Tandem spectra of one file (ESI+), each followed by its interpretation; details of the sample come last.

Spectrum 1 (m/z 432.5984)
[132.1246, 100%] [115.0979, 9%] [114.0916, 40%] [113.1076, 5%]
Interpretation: Low-mass fragments fit 114.0916 C6H12NO+, 113.1076 C6H13N2+. RT 617 s.

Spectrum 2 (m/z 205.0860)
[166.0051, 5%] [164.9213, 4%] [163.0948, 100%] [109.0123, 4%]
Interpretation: Best ion formula, uncertain: C12H13O3+. Some main peaks are unassigned, so the spectrum may be mixed. RT 617 s.

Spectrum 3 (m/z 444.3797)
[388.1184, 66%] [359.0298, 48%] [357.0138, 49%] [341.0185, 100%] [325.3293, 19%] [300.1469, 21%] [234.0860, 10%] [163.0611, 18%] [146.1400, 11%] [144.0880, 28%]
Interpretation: Reads as siloxane background ion. RT 620 s.

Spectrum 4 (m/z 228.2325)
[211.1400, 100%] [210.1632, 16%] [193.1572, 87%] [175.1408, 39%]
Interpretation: Best ion formula, uncertain: C14H30NO+. This scan alone may not settle the call. Some main peaks are unassigned, so the spectrum may be mixed. RT 623 s.

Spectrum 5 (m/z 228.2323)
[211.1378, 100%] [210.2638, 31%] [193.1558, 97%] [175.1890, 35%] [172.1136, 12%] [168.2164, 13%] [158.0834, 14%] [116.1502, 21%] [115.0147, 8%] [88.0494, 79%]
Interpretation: Best ion formula, uncertain: C14H30NO+. This scan alone may not settle the call. Some main peaks are unassigned, so the spectrum may be mixed. RT 635 s.

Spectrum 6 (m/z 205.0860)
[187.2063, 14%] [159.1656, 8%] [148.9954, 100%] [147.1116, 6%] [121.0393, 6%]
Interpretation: Best ion formula, uncertain: C12H13O3+. This scan alone may not settle the call. Some main peaks are unassigned, so the spectrum may be mixed. RT 638 s.

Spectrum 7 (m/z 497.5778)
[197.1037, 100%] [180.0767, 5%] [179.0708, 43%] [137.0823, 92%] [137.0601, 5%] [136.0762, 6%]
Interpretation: Low-mass fragments fit 137.0823 C6H9N4+, 136.0762 C8H10NO+. RT 638 s.

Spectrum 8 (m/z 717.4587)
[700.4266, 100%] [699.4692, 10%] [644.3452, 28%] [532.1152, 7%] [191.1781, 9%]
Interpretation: Best ion formula, uncertain: C42H61N4O6+. This scan alone may not settle the call. RT 642 s.

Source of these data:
Organism or sample type: Homo sapiens
Acquired on: LTQ Velos ETD
Preparation in this study: Modified Folch (MPLEx) extraction of 200 µL CSF; lipids reconstituted in methanol, CSH C18 UPLC, Velos-ETD Orbitrap, positive mode, HCD and CID fragmentation.
Method: lipidomics LC-MS/MS positive mode
Clinical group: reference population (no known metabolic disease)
Material: cerebrospinal fluid
Dataset: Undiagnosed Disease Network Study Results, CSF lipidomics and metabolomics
